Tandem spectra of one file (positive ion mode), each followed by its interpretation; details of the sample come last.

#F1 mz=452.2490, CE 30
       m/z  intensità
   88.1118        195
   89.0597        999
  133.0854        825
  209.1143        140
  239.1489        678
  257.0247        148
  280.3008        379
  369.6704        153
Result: Ranked ion formulas (unconfirmed): C20H38NO10+ (64% of fragment height). Under C20H38NO10+: peaks explained: 239.1489 C10H23O6+, 133.0854 C6H13O3+, 89.0597 C4H9O2+. The spectrum may be mixed. Retention 4.1 min.

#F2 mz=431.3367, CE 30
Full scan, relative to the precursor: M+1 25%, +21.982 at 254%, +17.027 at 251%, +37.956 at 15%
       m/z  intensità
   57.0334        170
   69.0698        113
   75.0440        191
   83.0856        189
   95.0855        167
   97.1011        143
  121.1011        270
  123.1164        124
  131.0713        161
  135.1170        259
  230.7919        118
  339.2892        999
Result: Ion C24H47O6+, likely [M+H]+ of C24H46O6; structure open. Class: Glycerolipids. Estimated probability 0.95. Retention 4.1 min.
Possible structures for C24H46O6 [M+H]+ (probability): Diglyceryl monooleate, CCCCCCCCC=CCCCCCCCC(=O)OCC(O)COCC(O)CO 0.28 | CCCCCCCCC=CCCCCCCCC(=O)OC(CO)COCC(O)CO 0.03 | something else 0.69
Fragment ions: 339.2892: C21H39O3+ (loss of C3H8O3) | 135.1170: C10H15+ | 123.1164: C9H15+ | 121.1011: C9H13+ | 97.1011: C7H13+ | 95.0855: C7H11+ | 83.0856: C6H11+ | 75.0440: C3H7O2+ | 69.0698: C5H9+ | 57.0334: C3H5O+

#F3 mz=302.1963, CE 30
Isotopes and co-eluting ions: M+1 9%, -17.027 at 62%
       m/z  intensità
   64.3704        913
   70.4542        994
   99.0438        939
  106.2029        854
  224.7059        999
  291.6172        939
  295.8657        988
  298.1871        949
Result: Best ion formula, uncertain: C15H28NO5+. This scan alone may not settle the call. Much of the strong signal is not assigned to this ion. Retention 4.1 min.

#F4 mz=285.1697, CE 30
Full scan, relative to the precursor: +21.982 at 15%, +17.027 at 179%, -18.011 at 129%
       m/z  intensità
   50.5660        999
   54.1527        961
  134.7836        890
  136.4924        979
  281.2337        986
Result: Ion formula C15H25O5+; adduct and structure open. This ion alone may not settle the call. Much of the strong signal is not assigned to this ion. Retention 4.1 min.

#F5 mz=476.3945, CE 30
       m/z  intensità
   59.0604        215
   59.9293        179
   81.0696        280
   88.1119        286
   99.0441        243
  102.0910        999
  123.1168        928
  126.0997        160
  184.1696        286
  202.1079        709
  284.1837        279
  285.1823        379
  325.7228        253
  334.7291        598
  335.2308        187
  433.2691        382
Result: Fragments with one fitting formula: 123.1168 C9H15+, 102.0910 C5H12NO+, 99.0441 C5H7O2+, 88.1119 C5H14N+, 81.0696 C6H9+, 59.0604 C2H7N2+. The spectrum may be mixed. Retention 4.1 min.

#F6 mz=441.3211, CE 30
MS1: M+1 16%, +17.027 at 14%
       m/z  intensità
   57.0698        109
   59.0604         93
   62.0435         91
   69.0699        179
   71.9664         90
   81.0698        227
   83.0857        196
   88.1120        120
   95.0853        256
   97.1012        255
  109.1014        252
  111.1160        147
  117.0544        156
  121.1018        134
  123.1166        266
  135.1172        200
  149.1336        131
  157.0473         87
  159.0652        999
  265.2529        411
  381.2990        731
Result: Ion C25H45O6+, likely [M+H]+ of C25H44O6; structure open. Class: Glycerolipids. Estimated probability 0.94. Retention 4.1 min.
Fragment ions: 381.2990: C23H41O4+ (loss of C2H4O2) | 265.2529: C18H33O+ | 159.0652: C7H11O4+ | 135.1172: C10H15+ | 123.1166: C9H15+ | 121.1018: C9H13+ | 117.0544: C5H9O3+ | 111.1160: C8H15+ | 109.1014: C8H13+ | 97.1012: C7H13+ | 95.0853: C7H11+ | 83.0857: C6H11+ | 81.0698: C6H9+ | 69.0699: C5H9+ | 57.0698: C4H9+

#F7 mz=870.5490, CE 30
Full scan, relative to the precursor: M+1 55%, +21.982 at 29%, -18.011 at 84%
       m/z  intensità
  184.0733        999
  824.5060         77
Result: Best ion formula, uncertain: C46H81NO12P+. Estimated probability 0.76. Retention 4.1 min.
Possible structures (probability): CCCCCC(O)C=CC1C(=O)CC(O)C1CCCCCCC(=O)OC(COC(=O)CCCCCCCCc1oc(CCC)c(C)c1C)COP(=O)(O)OCC[N+](C)(C)C as [M+H]+ 0.15 | CCCCCC(O)C=CC1C(=O)CC(O)C1CCCCCCC(=O)OCC(COP(=O)(O)OCC[N+](C)(C)C)OC(=O)CCCCCCCCc1oc(CCC)c(C)c1C as [M+H]+ 0.08 | CCC=CCC(C=CC1C2CC(OO2)C1CC=CCCCC(=O)OC(COC(=O)CCCCCCCC=CCCCCCCCC)COP(=O)([O-])OCC[N+](C)(C)C)OO as [M+H]+ 0.03 | something else 0.74
Fragment ions: 824.5060: C44H75NO11P+ (loss of C2H6O) | 184.0733: C5H15NO4P+

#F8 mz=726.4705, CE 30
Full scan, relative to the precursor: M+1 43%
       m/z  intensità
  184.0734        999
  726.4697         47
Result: Best ion formula, uncertain: C39H69NO9P+. This ion alone may not settle the call. Estimated probability 0.77. Retention 4.1 min.
Fragment ions: 726.4697: C39H69NO9P+ (precursor) | 184.0734: C5H15NO4P+

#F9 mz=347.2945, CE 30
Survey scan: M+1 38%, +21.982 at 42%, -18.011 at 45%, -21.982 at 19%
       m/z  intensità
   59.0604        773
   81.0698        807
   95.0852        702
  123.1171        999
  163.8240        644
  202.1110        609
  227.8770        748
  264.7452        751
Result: Ion formula C23H39O2+; adduct and structure open. This scan alone may not settle the call. Much of the strong signal is not assigned to this ion. Retention 4.1 min.

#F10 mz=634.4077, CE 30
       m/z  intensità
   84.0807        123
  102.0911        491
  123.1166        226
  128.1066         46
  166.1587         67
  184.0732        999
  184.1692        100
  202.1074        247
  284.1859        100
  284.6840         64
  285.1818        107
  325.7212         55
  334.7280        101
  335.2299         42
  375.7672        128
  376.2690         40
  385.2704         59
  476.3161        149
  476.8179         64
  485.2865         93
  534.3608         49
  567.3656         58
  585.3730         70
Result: Ranked ion formulas (unconfirmed): C32H61NO9P+ (69% of fragment height). The first would be C32H60NO9P as [M+H]+. Under C32H61NO9P+: fragments: 567.3656 C28H56O9P+, 485.2865 C22H46O9P+, 385.2704 C18H42O6P+, 376.2690 C19H38NO6+, 285.1818 C12H30O5P+, 284.1859 C15H26NO4+, 202.1074 C9H16NO4+, 184.1692 C11H22NO+, 184.0732 C5H15NO4P+, 166.1587 C11H20N+, 128.1066 C7H14NO+, 123.1166 C9H15+, 102.0911 C5H12NO+, 84.0807 C5H10N+. The spectrum may be mixed. Retention 4.1 min.

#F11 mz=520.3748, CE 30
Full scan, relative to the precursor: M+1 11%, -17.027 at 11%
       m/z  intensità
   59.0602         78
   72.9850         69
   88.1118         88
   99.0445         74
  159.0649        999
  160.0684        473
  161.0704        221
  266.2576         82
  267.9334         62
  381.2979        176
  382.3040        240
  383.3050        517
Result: Best ion formula, uncertain: C27H52NO8+. The selected precursor is its M+2 isotope peak. Retention 4.1 min.

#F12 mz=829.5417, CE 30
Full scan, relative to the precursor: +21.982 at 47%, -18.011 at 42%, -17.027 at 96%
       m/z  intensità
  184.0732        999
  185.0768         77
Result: Best ion formula, uncertain: C44H79NO11P+. Class: Glycerophospholipids. The selected precursor is its M+1 isotope peak. Estimated probability 0.74. Retention 4.1 min.

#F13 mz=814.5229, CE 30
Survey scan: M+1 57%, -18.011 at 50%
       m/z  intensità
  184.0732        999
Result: Best ion formula, uncertain: C43H77NO11P+. Class: Glycerophospholipids. Estimated probability 0.68. Retention 4.1 min.
Fragment ions: 184.0732: C5H15NO4P+

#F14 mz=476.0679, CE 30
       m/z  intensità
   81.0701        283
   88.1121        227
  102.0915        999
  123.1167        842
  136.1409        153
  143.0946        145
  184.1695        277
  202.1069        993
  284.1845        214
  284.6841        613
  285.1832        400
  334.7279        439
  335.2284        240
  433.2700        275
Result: Fragments with one fitting formula: 123.1167 C9H15+, 102.0915 C5H12NO+, 88.1121 C5H14N+, 81.0701 C6H9+. The spectrum may be mixed. Retention 4.1 min.

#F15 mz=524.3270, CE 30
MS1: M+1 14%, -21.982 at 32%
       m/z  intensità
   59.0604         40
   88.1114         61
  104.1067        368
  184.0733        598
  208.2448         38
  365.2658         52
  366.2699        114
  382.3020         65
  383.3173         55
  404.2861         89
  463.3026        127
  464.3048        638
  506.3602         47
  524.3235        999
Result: Mass differences fit C2H4O2 to 464.3048. Fragments with one fitting formula: 104.1067 C5H14NO+, 59.0604 C2H7N2+. Retention 4.1 min.

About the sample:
Instrument: Thermo Orbitrap ID-X Tribrid
Study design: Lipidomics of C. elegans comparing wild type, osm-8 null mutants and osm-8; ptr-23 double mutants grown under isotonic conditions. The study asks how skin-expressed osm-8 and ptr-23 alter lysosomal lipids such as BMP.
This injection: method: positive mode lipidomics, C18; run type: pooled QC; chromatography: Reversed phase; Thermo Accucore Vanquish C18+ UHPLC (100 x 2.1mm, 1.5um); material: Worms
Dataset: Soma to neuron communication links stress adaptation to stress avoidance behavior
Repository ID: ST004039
